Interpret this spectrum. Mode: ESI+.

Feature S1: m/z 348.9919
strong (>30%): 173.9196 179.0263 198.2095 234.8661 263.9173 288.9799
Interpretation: Reads as inorganic or metal-containing ion. Estimated probability 0.65. Retention 4859 s.

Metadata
Species: Homo sapiens
Acquired on: LTQ Orbitrap Velos
Preparation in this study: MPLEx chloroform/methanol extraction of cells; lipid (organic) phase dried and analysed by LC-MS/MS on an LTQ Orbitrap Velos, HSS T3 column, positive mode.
Run details: material: primary lung fibroblasts; treatment: icMERS-CoV infection; time: 0 h; method: lipidomics LC-MS/MS, positive mode, HSS T3, LTQ Orbitrap Velos
Study: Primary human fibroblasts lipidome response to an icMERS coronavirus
